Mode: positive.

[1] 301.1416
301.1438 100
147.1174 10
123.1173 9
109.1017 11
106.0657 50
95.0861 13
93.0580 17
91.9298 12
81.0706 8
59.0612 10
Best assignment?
Ion formula probably C16H22NaO4+. A better scan would help confirm this. Retention 16.8 min.

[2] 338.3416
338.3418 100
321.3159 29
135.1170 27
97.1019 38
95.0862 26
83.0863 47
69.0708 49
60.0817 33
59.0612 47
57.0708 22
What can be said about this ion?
Ion C22H44NO+, likely [M+H]+ of C22H43NO; structure open. Retention 16.9 min.
Peak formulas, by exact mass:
57.0708 = C4H9+
60.0817 = C3H10N+
69.0708 = C5H9+
83.0863 = C6H11+
95.0862 = C7H11+
97.1019 = C7H13+
135.1170 = C10H15+
321.3159 = C22H41O+ loss of NH3
338.3418 = C22H44NO+ (precursor)

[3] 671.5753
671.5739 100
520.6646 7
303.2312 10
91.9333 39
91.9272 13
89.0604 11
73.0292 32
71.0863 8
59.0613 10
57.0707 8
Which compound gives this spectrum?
The ion is C45H76NaO2+. A better scan would help confirm this. Retention 17.3 min.

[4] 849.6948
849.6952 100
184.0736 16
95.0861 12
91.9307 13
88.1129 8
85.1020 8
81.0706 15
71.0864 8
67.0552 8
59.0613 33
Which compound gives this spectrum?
Small ions: 95.0861 C7H11+, 88.1129 C5H14N+, 85.1020 C6H13+, 81.0706 C6H9+, 71.0864 C5H11+, 67.0552 C5H7+, 59.0613 C2H7N2+. Retention 16.1 min.

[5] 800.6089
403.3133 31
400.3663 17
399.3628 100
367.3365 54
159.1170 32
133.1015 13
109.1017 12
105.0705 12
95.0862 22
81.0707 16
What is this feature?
Small ions: 109.1017 C8H13+, 105.0705 C8H9+, 95.0862 C7H11+, 81.0707 C6H9+. Retention 16.2 min.

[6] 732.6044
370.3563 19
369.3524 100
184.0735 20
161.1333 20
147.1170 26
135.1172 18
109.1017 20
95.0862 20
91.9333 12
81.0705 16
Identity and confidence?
Small ions: 161.1333 C12H17+, 109.1017 C8H13+, 95.0862 C7H11+, 81.0705 C6H9+. Ranked ion formulas (unconfirmed): C41H82NO9+ 0.14. Retention 16.4 min.

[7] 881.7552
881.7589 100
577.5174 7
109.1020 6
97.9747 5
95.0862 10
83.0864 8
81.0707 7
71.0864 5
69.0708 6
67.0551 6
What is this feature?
Ion C55H102NaO6+, likely [M+Na]+ of C55H102O6; structure open. Likely class: Glycerolipids. Retention 17.0 min.
Peak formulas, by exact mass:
67.0551 = C5H7+
69.0708 = C5H9+
71.0864 = C5H11+
81.0707 = C6H9+
83.0864 = C6H11+
95.0862 = C7H11+
109.1020 = C8H13+
577.5174 = C35H70NaO4+
881.7589 = C55H102NaO6+ (precursor)

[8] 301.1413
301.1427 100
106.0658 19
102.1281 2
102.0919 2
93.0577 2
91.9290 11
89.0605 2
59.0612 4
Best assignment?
Small ions: 106.0658 C7H8N+, 102.1281 C6H16N+, 89.0605 C4H9O2+, 59.0612 C2H7N2+. Retention 16.3 min.

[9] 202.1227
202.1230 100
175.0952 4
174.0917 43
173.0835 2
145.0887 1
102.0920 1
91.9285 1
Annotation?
[M+H]+ of C13H15NO; best candidate, uncertain: 6-ethoxy-2,4-dimethylquinoline, CCOc1ccc2nc(C)cc(C)c2c1. Retention 16.4 min.
Peak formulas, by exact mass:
174.0917 = C11H12NO+ loss of C2H4
202.1230 = C13H16NO+ (precursor)
Chance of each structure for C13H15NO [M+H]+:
6-ethoxy-2,4-dimethylquinoline, CCOc1ccc2nc(C)cc(C)c2c1 (66%)
other (34%)

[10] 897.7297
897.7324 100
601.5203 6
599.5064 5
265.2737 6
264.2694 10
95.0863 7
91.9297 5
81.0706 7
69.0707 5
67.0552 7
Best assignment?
The ion is C55H102KO6+. Likely class: Glycerolipids. Another ion of the same compound would help confirm this. Retention 16.8 min.
Peak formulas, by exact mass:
67.0552 = C5H7+
69.0707 = C5H9+
81.0706 = C6H9+
95.0863 = C7H11+
599.5064 = C39H67O4+
601.5203 = C39H69O4+
897.7324 = C55H102KO6+ (precursor)

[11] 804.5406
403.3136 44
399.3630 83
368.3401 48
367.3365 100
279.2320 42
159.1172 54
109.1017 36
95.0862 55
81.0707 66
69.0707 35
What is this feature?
Small ions: 109.1017 C8H13+, 95.0862 C7H11+, 81.0707 C6H9+, 69.0707 C5H9+. Retention 16.1 min.

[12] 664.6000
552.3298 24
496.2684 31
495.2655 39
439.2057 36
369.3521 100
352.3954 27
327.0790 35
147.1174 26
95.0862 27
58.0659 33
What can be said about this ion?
Ion formula probably C45H78NO2+. Retention 16.8 min.
Peak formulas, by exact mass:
95.0862 = C7H11+
147.1174 = C11H15+
352.3954 = C24H50N+
369.3521 = C27H45+

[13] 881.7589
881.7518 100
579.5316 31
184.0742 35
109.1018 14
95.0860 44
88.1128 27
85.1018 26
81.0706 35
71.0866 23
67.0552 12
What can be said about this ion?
Small ions: 109.1018 C8H13+, 95.0860 C7H11+, 88.1128 C5H14N+, 85.1018 C6H13+, 81.0706 C6H9+, 71.0866 C5H11+, 67.0552 C5H7+. Retention 17.3 min.

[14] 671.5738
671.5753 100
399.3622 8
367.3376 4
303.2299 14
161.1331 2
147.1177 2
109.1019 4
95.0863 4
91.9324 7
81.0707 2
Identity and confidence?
Ion C45H76NaO2+, likely [M+Na]+ of C45H76O2; structure open. Likely class: Steroids and steroid derivatives. Retention 17.1 min.
Peak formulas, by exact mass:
81.0707 = C6H9+
95.0863 = C7H11+
109.1019 = C8H13+
147.1177 = C11H15+
161.1331 = C12H17+
303.2299 = C18H32NaO2+
671.5753 = C45H76NaO2+ (precursor)

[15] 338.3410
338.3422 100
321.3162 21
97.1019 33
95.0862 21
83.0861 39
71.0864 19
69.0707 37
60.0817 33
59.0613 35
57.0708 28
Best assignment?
Ion C22H44NO+, likely [M+H]+ of C22H43NO; structure open. Retention 17.2 min.
Peak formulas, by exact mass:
57.0708 = C4H9+
60.0817 = C3H10N+
69.0707 = C5H9+
71.0864 = C5H11+
83.0861 = C6H11+
95.0862 = C7H11+
97.1019 = C7H13+
321.3162 = C22H41O+ loss of NH3
338.3422 = C22H44NO+ (precursor)

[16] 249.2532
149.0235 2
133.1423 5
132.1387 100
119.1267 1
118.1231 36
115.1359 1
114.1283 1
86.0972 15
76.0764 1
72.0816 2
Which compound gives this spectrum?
Small ions: 132.1387 C7H18NO+, 118.1231 C6H16NO+. Retention 16.9 min.

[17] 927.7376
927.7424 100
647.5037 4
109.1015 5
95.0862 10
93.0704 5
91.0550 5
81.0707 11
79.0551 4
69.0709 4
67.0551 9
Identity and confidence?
Ion formula probably C59H100NaO6+. Retention 16.2 min.
Peak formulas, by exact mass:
67.0551 = C5H7+
69.0709 = C5H9+
79.0551 = C6H7+
81.0707 = C6H9+
91.0550 = C7H7+
93.0704 = C7H9+
95.0862 = C7H11+
109.1015 = C8H13+
927.7424 = C59H100NaO6+ (precursor)

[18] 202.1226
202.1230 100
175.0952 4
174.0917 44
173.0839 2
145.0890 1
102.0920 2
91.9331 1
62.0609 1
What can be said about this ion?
[M+H]+ of C13H15NO; best candidate, uncertain: 6-ethoxy-2,4-dimethylquinoline, CCOc1ccc2nc(C)cc(C)c2c1. Retention 16.3 min.
Peak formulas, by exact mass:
102.0920 = C5H12NO+
174.0917 = C11H12NO+ loss of C2H4
202.1230 = C13H16NO+ (precursor)
Chance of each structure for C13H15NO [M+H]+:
6-ethoxy-2,4-dimethylquinoline, CCOc1ccc2nc(C)cc(C)c2c1 (66%)
other (34%)

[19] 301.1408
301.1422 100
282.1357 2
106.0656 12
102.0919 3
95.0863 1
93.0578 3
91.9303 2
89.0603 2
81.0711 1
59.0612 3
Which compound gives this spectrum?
Ion formula probably C16H22NaO4+. A better scan would help confirm this. Retention 16.6 min.

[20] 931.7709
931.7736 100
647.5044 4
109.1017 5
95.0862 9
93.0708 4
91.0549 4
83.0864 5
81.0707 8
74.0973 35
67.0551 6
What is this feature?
Ion formula probably C59H104NaO6+. Retention 16.8 min.
Peak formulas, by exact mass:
67.0551 = C5H7+
81.0707 = C6H9+
83.0864 = C6H11+
91.0549 = C7H7+
93.0708 = C7H9+
95.0862 = C7H11+
109.1017 = C8H13+
647.5044 = C41H68NaO4+
931.7736 = C59H104NaO6+ (precursor)

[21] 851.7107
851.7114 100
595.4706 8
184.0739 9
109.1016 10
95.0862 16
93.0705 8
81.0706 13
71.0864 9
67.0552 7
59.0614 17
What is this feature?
Small ions: 109.1016 C8H13+, 95.0862 C7H11+, 93.0705 C7H9+, 81.0706 C6H9+, 71.0864 C5H11+, 67.0552 C5H7+, 59.0614 C2H7N2+. Retention 16.4 min.

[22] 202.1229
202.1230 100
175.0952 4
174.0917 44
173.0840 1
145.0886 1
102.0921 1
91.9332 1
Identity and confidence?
[M+H]+ of C13H15NO; best candidate, uncertain: 6-ethoxy-2,4-dimethylquinoline, CCOc1ccc2nc(C)cc(C)c2c1. Retention 16.8 min.
Peak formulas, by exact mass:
174.0917 = C11H12NO+ loss of C2H4
202.1230 = C13H16NO+ (precursor)
Chance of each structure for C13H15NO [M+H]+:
6-ethoxy-2,4-dimethylquinoline, CCOc1ccc2nc(C)cc(C)c2c1 (66%)
other (34%)

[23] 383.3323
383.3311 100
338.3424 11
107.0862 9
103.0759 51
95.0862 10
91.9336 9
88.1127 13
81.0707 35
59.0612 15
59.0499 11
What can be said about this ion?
Ion formula probably C27H43O+. A better scan would help confirm this. Retention 17.3 min.

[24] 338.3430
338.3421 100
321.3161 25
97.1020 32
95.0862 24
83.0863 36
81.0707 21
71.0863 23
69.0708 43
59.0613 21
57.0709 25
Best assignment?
Ion C22H44NO+, likely [M+H]+ of C22H43NO; structure open. Likely class: Fatty Acyls. Retention 17.0 min.
Peak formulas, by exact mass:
57.0709 = C4H9+
69.0708 = C5H9+
71.0863 = C5H11+
81.0707 = C6H9+
83.0863 = C6H11+
95.0862 = C7H11+
97.1020 = C7H13+
321.3161 = C22H41O+ loss of NH3
338.3421 = C22H44NO+ (precursor)

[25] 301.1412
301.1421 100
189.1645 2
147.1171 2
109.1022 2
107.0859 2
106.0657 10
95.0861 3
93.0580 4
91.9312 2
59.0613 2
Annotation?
Ion formula probably C16H22NaO4+. Retention 17.1 min.

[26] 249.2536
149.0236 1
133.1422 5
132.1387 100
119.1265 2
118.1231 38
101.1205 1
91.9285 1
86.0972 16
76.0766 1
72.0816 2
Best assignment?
Small ions: 132.1387 C7H18NO+, 118.1231 C6H16NO+. Retention 17.2 min.

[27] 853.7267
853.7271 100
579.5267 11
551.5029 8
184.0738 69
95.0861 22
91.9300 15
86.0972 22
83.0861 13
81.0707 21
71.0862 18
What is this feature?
Small ions: 95.0861 C7H11+, 86.0972 C5H12N+, 83.0861 C6H11+, 81.0707 C6H9+, 71.0862 C5H11+. Retention 16.7 min.

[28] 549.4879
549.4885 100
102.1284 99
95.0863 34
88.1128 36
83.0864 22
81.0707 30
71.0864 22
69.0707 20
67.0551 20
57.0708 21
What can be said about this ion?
The ion is C35H65O4+. Likely class: Glycerolipids. Retention 16.2 min.
Peak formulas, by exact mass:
57.0708 = C4H9+
67.0551 = C5H7+
69.0707 = C5H9+
71.0864 = C5H11+
81.0707 = C6H9+
83.0864 = C6H11+
95.0863 = C7H11+
549.4885 = C35H65O4+ (precursor)

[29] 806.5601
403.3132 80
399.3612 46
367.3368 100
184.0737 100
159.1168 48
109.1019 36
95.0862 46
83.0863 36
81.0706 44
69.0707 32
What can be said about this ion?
Small ions: 109.1019 C8H13+, 95.0862 C7H11+, 83.0863 C6H11+, 81.0706 C6H9+, 69.0707 C5H9+. Retention 16.7 min.

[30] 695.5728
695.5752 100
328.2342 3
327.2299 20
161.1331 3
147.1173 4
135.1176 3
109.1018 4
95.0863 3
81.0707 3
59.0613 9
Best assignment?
A weak lead: CE 20:4, C47H76O2, [M+Na]+. Retention 16.9 min.
Peak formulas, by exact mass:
81.0707 = C6H9+
95.0863 = C7H11+
109.1018 = C8H13+
135.1176 = C10H15+
147.1173 = C11H15+
161.1331 = C12H17+
327.2299 = C20H32NaO2+
695.5752 = C47H76NaO2+ (precursor)

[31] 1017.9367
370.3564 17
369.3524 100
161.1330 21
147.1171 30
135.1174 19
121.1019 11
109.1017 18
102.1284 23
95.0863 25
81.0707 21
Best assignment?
Small ions: 135.1174 C10H15+, 121.1019 C9H13+, 109.1017 C8H13+, 102.1284 C6H16N+, 95.0863 C7H11+, 81.0707 C6H9+. Retention 17.1 min.

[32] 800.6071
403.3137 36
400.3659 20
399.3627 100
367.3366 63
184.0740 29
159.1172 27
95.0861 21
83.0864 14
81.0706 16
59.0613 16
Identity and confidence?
Small ions: 95.0861 C7H11+, 83.0864 C6H11+, 81.0706 C6H9+, 59.0613 C2H7N2+. Retention 16.4 min.

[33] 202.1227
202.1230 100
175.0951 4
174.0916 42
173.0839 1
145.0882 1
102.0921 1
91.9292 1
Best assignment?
[M+H]+ of C13H15NO; best candidate, uncertain: 6-ethoxy-2,4-dimethylquinoline, CCOc1ccc2nc(C)cc(C)c2c1. Retention 16.9 min.
Peak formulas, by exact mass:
174.0916 = C11H12NO+ loss of C2H4
202.1230 = C13H16NO+ (precursor)
Chance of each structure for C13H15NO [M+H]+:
6-ethoxy-2,4-dimethylquinoline, CCOc1ccc2nc(C)cc(C)c2c1 (66%)
other (34%)

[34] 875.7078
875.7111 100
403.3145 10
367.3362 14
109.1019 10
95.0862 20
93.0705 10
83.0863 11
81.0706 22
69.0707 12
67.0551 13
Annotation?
Ion formula probably C55H96NaO6+. Retention 16.1 min.
Peak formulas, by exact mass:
67.0551 = C5H7+
69.0707 = C5H9+
81.0706 = C6H9+
83.0863 = C6H11+
93.0705 = C7H9+
95.0862 = C7H11+
109.1019 = C8H13+
875.7111 = C55H96NaO6+ (precursor)

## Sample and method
Species: Homo sapiens
Instrument: Q-Exactive
Preparation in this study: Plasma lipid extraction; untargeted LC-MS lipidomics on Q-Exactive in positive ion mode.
Clinical group: normal control
Material: plasma
Method: positive mode LC-MS, Q-Exactive
Project: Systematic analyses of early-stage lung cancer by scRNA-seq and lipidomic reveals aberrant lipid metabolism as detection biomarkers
